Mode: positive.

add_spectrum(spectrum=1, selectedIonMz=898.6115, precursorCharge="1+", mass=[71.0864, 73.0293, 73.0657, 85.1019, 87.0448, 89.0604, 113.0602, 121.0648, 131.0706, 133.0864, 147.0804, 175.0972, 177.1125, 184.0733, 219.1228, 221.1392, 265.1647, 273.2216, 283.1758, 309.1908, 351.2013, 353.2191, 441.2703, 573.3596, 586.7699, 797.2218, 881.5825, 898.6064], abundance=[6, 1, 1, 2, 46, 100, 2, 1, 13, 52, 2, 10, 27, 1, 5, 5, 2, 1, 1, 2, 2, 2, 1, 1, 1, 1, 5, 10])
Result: Likely formula C45H84O16 ([M+NH4]+, ion C45H88NO16+). Confidence 0.84. tR 1.1 min.
Ranked candidates for C45H84O16 [M+NH4]+: CCCCCCCCCc1ccc(OCCOCCOCCOCCOCCOCCOCCOCCOCCOCCOCCOCCOCCOCCOCCO)cc1 (0.44); CCCCCCC(C)(C)c1ccc(OCCOCCOCCOCCOCCOCCOCCOCCOCCOCCOCCOCCOCCOCCOCCO)cc1 (0.07); CCC(C)CCC(CC)c1ccc(OCCOCCOCCOCCOCCOCCOCCOCCOCCOCCOCCOCCOCCOCCOCCO)cc1 (0.05); CCCCCCCCCc1ccccc1OCCOCCOCCOCCOCCOCCOCCOCCOCCOCCOCCOCCOCCOCCOCCO (0.04); other (0.40)
Assigned peaks: 898.6064 C45H88NO16+ precursor; 221.1392 C10H21O5+; 219.1228 C10H19O5+; 177.1125 C8H17O4+; 175.0972 C8H15O4+; 133.0864 C6H13O3+; 131.0706 C6H11O3+; 89.0604 C4H9O2+; 87.0448 C4H7O2+; 71.0864 C5H11+

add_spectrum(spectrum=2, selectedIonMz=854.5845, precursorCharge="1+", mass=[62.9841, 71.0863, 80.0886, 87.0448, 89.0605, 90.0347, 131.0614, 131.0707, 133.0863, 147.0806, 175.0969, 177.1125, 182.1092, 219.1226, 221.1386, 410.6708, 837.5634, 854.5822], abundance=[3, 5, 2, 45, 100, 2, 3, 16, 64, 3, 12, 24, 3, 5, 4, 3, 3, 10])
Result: [M+NH4]+ of C43H80O15; a weak lead is CCCCCCCCCc1ccc(OCCOCCOCCOCCOCCOCCOCCOCCOCCOCCOCCOCCOCCOCCO)cc1 or something close to it. Confidence 0.52. tR 1.2 min.
Ranked candidates for C43H80O15 [M+NH4]+: CCCCCCCCCc1ccc(OCCOCCOCCOCCOCCOCCOCCOCCOCCOCCOCCOCCOCCOCCO)cc1 (0.32); CCC(C)CCC(CC)c1ccc(OCCOCCOCCOCCOCCOCCOCCOCCOCCOCCOCCOCCOCCOCCO)cc1 (0.06); CCCCCCC(C)(C)c1ccc(OCCOCCOCCOCCOCCOCCOCCOCCOCCOCCOCCOCCOCCOCCO)cc1 (0.04); other (0.58)
Assigned peaks: 854.5822 C43H84NO15+ precursor; 221.1386 C10H21O5+; 177.1125 C8H17O4+; 175.0969 C8H15O4+; 133.0863 C6H13O3+; 131.0707 C6H11O3+; 89.0605 C4H9O2+; 87.0448 C4H7O2+; 71.0863 C5H11+

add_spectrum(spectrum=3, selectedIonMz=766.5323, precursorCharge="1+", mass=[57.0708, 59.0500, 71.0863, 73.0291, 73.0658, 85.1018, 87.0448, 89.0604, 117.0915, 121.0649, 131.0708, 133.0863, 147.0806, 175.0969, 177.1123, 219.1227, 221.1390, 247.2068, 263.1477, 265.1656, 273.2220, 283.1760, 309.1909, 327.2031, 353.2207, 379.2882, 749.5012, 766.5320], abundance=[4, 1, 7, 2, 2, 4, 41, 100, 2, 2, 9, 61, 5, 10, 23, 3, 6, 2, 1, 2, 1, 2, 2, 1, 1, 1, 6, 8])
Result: [M+NH4]+ of C39H72O13; best candidate, uncertain: CCCCCCCCCc1ccc(OCCOCCOCCOCCOCCOCCOCCOCCOCCOCCOCCOCCO)cc1. Confidence 0.54. tR 1.2 min.
Ranked candidates for C39H72O13 [M+NH4]+: CCCCCCCCCc1ccc(OCCOCCOCCOCCOCCOCCOCCOCCOCCOCCOCCOCCO)cc1 (0.54); other (0.46)
Assigned peaks: 766.5320 C39H76NO13+ precursor; 221.1390 C10H21O5+; 177.1123 C8H17O4+; 175.0969 C8H15O4+; 147.0806 C10H11O+; 133.0863 C6H13O3+; 131.0708 C6H11O3+; 89.0604 C4H9O2+; 87.0448 C4H7O2+; 71.0863 C5H11+

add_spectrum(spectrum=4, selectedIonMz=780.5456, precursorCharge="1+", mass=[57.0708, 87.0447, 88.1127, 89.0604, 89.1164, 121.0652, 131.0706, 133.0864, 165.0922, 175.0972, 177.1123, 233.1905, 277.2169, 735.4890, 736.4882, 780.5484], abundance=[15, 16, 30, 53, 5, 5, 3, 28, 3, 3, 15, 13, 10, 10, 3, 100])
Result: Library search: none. No confident formula. Losses from the precursor: C2H7N to 735.4890. Small ions: 165.0922 C10H13O2+, 133.0864 C6H13O3+, 131.0706 C6H11O3+, 121.0652 C8H9O+, 89.0604 C4H9O2+, 88.1127 C5H14N+, 87.0447 C4H7O2+. Possible markers: 133.0864 (polyethylene glycol unit), 89.0604 (polyethylene glycol unit). tR 1.2 min.

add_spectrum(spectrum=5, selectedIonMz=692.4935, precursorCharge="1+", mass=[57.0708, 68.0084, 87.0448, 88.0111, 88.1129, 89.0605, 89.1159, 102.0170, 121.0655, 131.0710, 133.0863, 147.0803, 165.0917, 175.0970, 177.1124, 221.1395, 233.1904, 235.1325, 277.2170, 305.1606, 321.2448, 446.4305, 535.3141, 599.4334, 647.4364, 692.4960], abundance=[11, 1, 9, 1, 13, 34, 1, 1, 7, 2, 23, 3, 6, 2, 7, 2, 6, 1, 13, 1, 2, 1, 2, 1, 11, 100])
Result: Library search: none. No confident formula. Losses from the precursor: C2H7N to 647.4364. Small ions: 133.0863 C6H13O3+, 131.0710 C6H11O3+, 121.0655 C8H9O+, 89.0605 C4H9O2+, 88.1129 C5H14N+, 87.0448 C4H7O2+. Possible markers: 133.0863 (polyethylene glycol unit), 89.0605 (polyethylene glycol unit). tR 1.2 min.

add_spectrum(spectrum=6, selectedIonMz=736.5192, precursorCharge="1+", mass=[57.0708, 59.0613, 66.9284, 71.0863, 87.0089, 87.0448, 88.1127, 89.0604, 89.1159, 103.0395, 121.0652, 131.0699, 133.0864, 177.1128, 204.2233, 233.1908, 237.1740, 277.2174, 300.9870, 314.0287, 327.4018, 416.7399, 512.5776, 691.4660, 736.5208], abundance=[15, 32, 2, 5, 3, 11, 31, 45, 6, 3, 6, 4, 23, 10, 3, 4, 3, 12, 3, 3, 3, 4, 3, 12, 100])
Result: Ion formula probably C38H74NO12+. Confidence 0.61. tR 1.2 min.
Assigned peaks: 736.5208 C38H74NO12+ precursor; 691.4660 C36H67O12+ (loss of C2H7N); 277.2174 C18H29O2+; 233.1908 C16H25O+; 177.1128 C8H17O4+; 133.0864 C6H13O3+; 121.0652 C8H9O+; 103.0395 C4H7O3+; 89.0604 C4H9O2+; 87.0448 C4H7O2+; 87.0089 C3H3O3+; 71.0863 C5H11+; 57.0708 C4H9+

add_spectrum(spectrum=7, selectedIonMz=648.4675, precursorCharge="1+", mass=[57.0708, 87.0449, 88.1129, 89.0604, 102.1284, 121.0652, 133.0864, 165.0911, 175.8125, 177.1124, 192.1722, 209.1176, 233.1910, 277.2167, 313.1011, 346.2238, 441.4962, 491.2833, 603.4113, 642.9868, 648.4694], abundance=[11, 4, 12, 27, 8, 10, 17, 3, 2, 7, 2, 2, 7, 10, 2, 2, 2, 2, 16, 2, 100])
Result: Composition C34H66NO10+; not identified further. This scan alone may not settle the call. Confidence 0.90. tR 1.2 min.
Assigned peaks: 648.4694 C34H66NO10+ precursor; 346.2238 C17H32NO6+; 277.2167 C18H29O2+; 233.1910 C16H25O+; 209.1176 C12H17O3+; 165.0911 C10H13O2+; 121.0652 C8H9O+; 87.0449 C4H7O2+; 57.0708 C4H9+

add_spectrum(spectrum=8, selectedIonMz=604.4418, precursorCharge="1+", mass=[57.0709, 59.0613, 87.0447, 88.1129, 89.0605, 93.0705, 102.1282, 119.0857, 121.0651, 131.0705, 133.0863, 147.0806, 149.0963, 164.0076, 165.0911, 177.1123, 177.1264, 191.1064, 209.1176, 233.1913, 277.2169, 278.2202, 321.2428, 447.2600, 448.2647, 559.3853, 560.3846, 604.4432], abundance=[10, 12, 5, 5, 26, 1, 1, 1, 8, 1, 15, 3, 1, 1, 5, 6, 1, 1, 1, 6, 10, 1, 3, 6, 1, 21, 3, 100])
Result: Ion formula probably C32H62NO9+. This scan alone may not settle the call. Confidence 0.57. tR 1.2 min.
Ranked candidates for C32H58O9 [M+NH4]+: CCOCCOCCOCCOCCOCCOCCOCCOCCOc1ccc(C(C)(C)CC(C)(C)C)cc1 (in silico) (0.10); other (0.90)
Assigned peaks: 604.4432 C32H62NO9+ precursor; 559.3853 C30H55O9+ (loss of C2H7N); 447.2600 C22H39O9+; 277.2169 C18H29O2+; 233.1913 C16H25O+; 165.0911 C10H13O2+; 147.0806 C10H11O+; 131.0705 C6H11O3+; 121.0651 C8H9O+; 119.0857 C9H11+; 93.0705 C7H9+; 87.0447 C4H7O2+; 57.0709 C4H9+

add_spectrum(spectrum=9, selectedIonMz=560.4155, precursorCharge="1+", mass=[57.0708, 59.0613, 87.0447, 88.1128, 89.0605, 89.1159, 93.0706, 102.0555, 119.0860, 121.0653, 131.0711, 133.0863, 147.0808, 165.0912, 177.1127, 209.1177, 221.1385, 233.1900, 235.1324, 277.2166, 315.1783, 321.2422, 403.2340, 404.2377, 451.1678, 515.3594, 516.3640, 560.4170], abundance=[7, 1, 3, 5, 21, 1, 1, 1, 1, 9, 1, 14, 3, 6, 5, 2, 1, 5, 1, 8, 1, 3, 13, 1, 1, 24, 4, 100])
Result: Ion formula probably C30H58NO8+. Confidence 0.74. tR 1.3 min.
Assigned peaks: 560.4170 C30H58NO8+ precursor; 515.3594 C28H51O8+ (loss of C2H7N); 403.2340 C20H35O8+; 209.1177 C12H17O3+; 165.0912 C10H13O2+; 147.0808 C10H11O+; 121.0653 C8H9O+; 87.0447 C4H7O2+; 57.0708 C4H9+

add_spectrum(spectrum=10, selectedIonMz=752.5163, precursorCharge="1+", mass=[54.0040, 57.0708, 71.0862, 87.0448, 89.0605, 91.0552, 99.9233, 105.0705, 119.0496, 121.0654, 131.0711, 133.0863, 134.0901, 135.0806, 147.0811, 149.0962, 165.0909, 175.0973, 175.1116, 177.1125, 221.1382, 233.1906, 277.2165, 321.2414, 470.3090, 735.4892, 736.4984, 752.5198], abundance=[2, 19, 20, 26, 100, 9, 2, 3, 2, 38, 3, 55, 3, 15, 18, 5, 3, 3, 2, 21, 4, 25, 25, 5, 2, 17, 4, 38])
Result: [M+NH4]+ of C38H70O13; best candidate, uncertain: CC(C)(C)CC(C)(C)c1ccc(OCCOCCOCCOCCOCCOCCOCCOCCOCCOCCOCCOCCO)cc1. Confidence 0.57. tR 1.3 min.
Ranked candidates for C38H70O13 [M+NH4]+: CC(C)(C)CC(C)(C)c1ccc(OCCOCCOCCOCCOCCOCCOCCOCCOCCOCCOCCOCCO)cc1 (0.57); CCCCCCCCc1ccc(OCCOCCOCCOCCOCCOCCOCCOCCOCCOCCOCCOCCO)cc1 (0.08); other (0.35)
Assigned peaks: 752.5198 C38H74NO13+ precursor; 233.1906 C16H25O+; 177.1125 C8H17O4+; 149.0962 C10H13O+; 147.0811 C10H11O+; 135.0806 C9H11O+; 133.0863 C6H13O3+; 121.0654 C8H9O+; 91.0552 C7H7+; 89.0605 C4H9O2+; 87.0448 C4H7O2+; 71.0862 C5H11+; 57.0708 C4H9+

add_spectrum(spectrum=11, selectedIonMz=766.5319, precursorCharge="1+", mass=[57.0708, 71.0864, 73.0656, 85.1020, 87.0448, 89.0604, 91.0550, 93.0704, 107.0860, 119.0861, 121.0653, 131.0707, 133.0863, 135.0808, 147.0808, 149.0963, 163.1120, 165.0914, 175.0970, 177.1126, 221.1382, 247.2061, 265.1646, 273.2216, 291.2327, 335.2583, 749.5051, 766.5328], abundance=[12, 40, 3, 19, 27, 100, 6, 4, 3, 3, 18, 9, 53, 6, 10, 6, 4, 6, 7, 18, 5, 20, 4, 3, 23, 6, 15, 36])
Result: [M+NH4]+ of C39H72O13; a weak lead is CCCCCCCCCc1ccc(OCCOCCOCCOCCOCCOCCOCCOCCOCCOCCOCCOCCO)cc1 or something close to it. Confidence 0.52. tR 1.3 min.
Ranked candidates for C39H72O13 [M+NH4]+: CCCCCCCCCc1ccc(OCCOCCOCCOCCOCCOCCOCCOCCOCCOCCOCCOCCO)cc1 (0.33); CCCCCCC(C)(C)c1ccc(OCCOCCOCCOCCOCCOCCOCCOCCOCCOCCOCCOCCO)cc1 (0.04); other (0.63)
Assigned peaks: 766.5328 C39H76NO13+ precursor; 291.2327 C19H31O2+; 247.2061 C17H27O+; 177.1126 C8H17O4+; 175.0970 C8H15O4+; 165.0914 C10H13O2+; 163.1120 C11H15O+; 149.0963 C10H13O+; 147.0808 C10H11O+; 135.0808 C9H11O+; 133.0863 C6H13O3+; 131.0707 C6H11O3+; 121.0653 C8H9O+; 91.0550 C7H7+; 89.0604 C4H9O2+; 87.0448 C4H7O2+; 85.1020 C6H13+; 71.0864 C5H11+; 57.0708 C4H9+

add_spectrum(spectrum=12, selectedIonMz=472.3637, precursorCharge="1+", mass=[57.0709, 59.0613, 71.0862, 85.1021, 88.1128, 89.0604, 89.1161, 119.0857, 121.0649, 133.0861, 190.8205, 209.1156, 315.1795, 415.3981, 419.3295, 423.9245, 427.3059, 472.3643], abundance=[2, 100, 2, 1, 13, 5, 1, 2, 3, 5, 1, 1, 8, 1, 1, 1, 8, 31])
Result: Ion formula probably C26H50NO6+. This spectrum alone may not be enough to confirm it. Some main peaks are unassigned, so the spectrum may be mixed. tR 1.3 min.

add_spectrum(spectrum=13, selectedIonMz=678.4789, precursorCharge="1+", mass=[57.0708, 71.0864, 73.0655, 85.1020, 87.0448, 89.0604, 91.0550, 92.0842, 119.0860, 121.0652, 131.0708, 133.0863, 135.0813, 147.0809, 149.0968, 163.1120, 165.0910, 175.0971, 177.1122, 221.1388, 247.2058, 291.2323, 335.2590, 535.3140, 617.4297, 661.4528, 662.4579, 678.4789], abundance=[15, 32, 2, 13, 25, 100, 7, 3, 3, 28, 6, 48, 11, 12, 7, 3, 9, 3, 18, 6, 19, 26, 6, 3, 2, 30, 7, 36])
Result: [M+NH4]+ of C35H64O11; a weak lead is CC(C)CCCCCCc1ccc(OCCOCCOCCOCCOCCOCCOCCOCCOCCOCCO)cc1 or something close to it. Likely class: Phenol ethers. Confidence 0.52. tR 1.5 min.
Ranked candidates for C35H64O11 [M+NH4]+: CCCCCCCCCc1ccc(OCCOCCOCCOCCOCCOCCOCCOCCOCCOCCO)cc1 (0.29); CCCCCCC(C)(C)c1ccc(OCCOCCOCCOCCOCCOCCOCCOCCOCCOCCO)cc1 (0.14); CC(C)C(C)CC(C)(C)c1ccc(OCCOCCOCCOCCOCCOCCOCCOCCOCCOCCO)cc1 (0.06); CC(C)CCCCCCc1ccc(OCCOCCOCCOCCOCCOCCOCCOCCOCCOCCO)cc1 (0.03); other (0.48)
Assigned peaks: 678.4789 C35H68NO11+ precursor; 335.2590 C21H35O3+; 221.1388 C10H21O5+; 177.1122 C8H17O4+; 165.0910 C10H13O2+; 149.0968 C10H13O+; 147.0809 C10H11O+; 135.0813 C9H11O+; 133.0863 C6H13O3+; 131.0708 C6H11O3+; 121.0652 C8H9O+; 91.0550 C7H7+; 89.0604 C4H9O2+; 87.0448 C4H7O2+; 85.1020 C6H13+; 71.0864 C5H11+; 57.0708 C4H9+

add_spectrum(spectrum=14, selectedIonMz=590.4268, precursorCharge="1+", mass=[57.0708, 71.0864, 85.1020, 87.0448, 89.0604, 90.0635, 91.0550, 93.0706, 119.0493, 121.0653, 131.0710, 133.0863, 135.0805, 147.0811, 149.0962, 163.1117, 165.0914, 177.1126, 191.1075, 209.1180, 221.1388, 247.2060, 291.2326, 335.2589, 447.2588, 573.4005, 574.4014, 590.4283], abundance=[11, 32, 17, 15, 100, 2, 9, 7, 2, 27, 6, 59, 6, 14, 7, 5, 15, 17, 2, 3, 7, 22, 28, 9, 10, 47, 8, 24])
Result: [M+NH4]+ of C31H56O9; a weak lead is CCCCCCCCCc1ccc(OCCOCCOCCOCCOCCOCCOCCOCCO)cc1 or something close to it. Confidence 0.53. tR 1.5 min.
Ranked candidates for C31H56O9 [M+NH4]+: CCCCCCCCCc1ccc(OCCOCCOCCOCCOCCOCCOCCOCCO)cc1 (0.42); CCCCCCC(C)(C)c1ccc(OCCOCCOCCOCCOCCOCCOCCOCCO)cc1 (0.07); CCC(C)CCC(CC)c1ccc(OCCOCCOCCOCCOCCOCCOCCOCCO)cc1 (0.03); other (0.48)
Assigned peaks: 590.4283 C31H60NO9+ precursor; 291.2326 C19H31O2+; 247.2060 C17H27O+; 165.0914 C10H13O2+; 163.1117 C11H15O+; 149.0962 C10H13O+; 147.0811 C10H11O+; 135.0805 C9H11O+; 131.0710 C6H11O3+; 121.0653 C8H9O+; 93.0706 C7H9+; 91.0550 C7H7+; 87.0448 C4H7O2+; 85.1020 C6H13+; 71.0864 C5H11+; 57.0708 C4H9+

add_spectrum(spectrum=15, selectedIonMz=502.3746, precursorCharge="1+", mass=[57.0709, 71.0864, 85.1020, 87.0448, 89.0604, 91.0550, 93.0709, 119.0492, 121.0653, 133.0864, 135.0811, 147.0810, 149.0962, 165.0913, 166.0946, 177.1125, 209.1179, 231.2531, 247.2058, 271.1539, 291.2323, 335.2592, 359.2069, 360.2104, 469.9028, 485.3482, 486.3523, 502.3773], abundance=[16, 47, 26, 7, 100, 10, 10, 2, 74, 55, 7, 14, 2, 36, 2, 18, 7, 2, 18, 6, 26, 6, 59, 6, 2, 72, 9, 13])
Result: [M+NH4]+ of C27H48O7; a weak lead is CCCCCCCCCc1ccc(OCCOCCOCCOCCOCCOCCO)cc1 or something close to it. Confidence 0.51. tR 1.6 min.
Ranked candidates for C27H48O7 [M+NH4]+: CCCCCCC(C)(C)c1ccc(OCCOCCOCCOCCOCCOCCO)cc1 (0.21); CCCCCCCCCc1ccc(OCCOCCOCCOCCOCCOCCO)cc1 (0.14); other (0.65)
Assigned peaks: 502.3773 C27H52NO7+ precursor; 485.3482 C27H49O7+ (loss of NH3); 209.1179 C12H17O3+; 165.0913 C10H13O2+; 147.0810 C10H11O+; 135.0811 C9H11O+; 121.0653 C8H9O+; 93.0709 C7H9+; 91.0550 C7H7+; 87.0448 C4H7O2+; 85.1020 C6H13+; 71.0864 C5H11+; 57.0709 C4H9+

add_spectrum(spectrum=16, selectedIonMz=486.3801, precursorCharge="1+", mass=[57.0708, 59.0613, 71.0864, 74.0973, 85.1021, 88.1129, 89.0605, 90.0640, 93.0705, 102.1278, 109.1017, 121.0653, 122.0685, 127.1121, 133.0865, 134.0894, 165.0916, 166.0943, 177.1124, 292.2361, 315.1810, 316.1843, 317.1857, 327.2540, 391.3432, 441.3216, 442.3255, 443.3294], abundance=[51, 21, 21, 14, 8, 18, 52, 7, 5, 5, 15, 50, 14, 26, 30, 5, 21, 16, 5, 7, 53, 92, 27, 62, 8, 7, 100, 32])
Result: Likely formula C27H48O6 ([M+NH4]+, ion C27H52NO6+). This scan alone may not settle the call. Confidence 0.77. tR 1.6 min.
Assigned peaks: 391.3432 C22H47O5+ (loss of C5H5NO); 327.2540 C19H35O4+; 315.1810 C16H27O6+; 165.0916 C10H13O2+; 127.1121 C8H15O+; 121.0653 C8H9O+; 109.1017 C8H13+; 93.0705 C7H9+; 85.1021 C6H13+; 71.0864 C5H11+; 57.0708 C4H9+

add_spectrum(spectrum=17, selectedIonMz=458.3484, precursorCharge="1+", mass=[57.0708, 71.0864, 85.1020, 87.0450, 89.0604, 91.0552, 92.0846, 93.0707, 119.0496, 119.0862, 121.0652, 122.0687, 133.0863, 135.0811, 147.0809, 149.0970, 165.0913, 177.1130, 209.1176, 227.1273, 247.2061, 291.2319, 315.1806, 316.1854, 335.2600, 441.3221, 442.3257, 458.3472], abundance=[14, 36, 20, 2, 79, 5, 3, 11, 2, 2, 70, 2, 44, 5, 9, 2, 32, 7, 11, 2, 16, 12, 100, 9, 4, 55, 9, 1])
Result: Composition C25H48NO6+; not identified further. Likely class: Benzene and substituted derivatives. Confidence 1.00. tR 1.6 min.
Assigned peaks: 458.3472 C25H48NO6+ precursor; 441.3221 C25H45O6+ (loss of NH3); 247.2061 C17H27O+; 209.1176 C12H17O3+; 165.0913 C10H13O2+; 147.0809 C10H11O+; 135.0811 C9H11O+; 121.0652 C8H9O+; 93.0707 C7H9+; 91.0552 C7H7+; 85.1020 C6H13+; 71.0864 C5H11+; 57.0708 C4H9+

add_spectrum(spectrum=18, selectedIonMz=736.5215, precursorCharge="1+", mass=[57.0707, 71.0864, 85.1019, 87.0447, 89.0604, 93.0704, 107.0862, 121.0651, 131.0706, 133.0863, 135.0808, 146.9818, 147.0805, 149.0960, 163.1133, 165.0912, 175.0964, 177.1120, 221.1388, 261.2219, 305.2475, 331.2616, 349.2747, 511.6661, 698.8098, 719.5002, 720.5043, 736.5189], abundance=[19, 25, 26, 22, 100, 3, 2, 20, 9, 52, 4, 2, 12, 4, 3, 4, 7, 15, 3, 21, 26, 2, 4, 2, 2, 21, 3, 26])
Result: Likely formula C38H70O12 ([M+NH4]+, ion C38H74NO12+). Confidence 0.80. tR 1.6 min.
Ranked candidates for C38H70O12 [M+NH4]+: CCCCCCCCCCc1ccc(OCCOCCOCCOCCOCCOCCOCCOCCOCCOCCOCCO)cc1 (in silico) (0.12); other (0.88)
Assigned peaks: 736.5189 C38H74NO12+ precursor; 349.2747 C22H37O3+; 261.2219 C18H29O+; 175.0964 C8H15O4+; 165.0912 C10H13O2+; 147.0805 C10H11O+; 135.0808 C9H11O+; 133.0863 C6H13O3+; 131.0706 C6H11O3+; 121.0651 C8H9O+; 89.0604 C4H9O2+; 87.0447 C4H7O2+; 85.1019 C6H13+; 71.0864 C5H11+; 57.0707 C4H9+

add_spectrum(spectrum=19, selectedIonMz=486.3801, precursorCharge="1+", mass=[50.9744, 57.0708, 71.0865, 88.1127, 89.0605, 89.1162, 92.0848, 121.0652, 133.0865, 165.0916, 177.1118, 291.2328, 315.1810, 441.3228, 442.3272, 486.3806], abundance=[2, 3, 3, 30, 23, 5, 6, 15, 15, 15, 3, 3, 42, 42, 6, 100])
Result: Ion formula probably C27H52NO6+. Confidence 0.70. tR 1.6 min.
Assigned peaks: 486.3806 C27H52NO6+ precursor; 441.3228 C25H45O6+ (loss of C2H7N); 315.1810 C16H27O6+; 165.0916 C10H13O2+; 121.0652 C8H9O+; 71.0865 C5H11+; 57.0708 C4H9+

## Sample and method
Source: Homo sapiens
This injection: method: positive mode (ESI+); extract: chloroform/methanol (2:1); material: plasma
Dataset: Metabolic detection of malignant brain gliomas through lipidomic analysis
Keywords: Malignant brain gliomas, Lipidomics
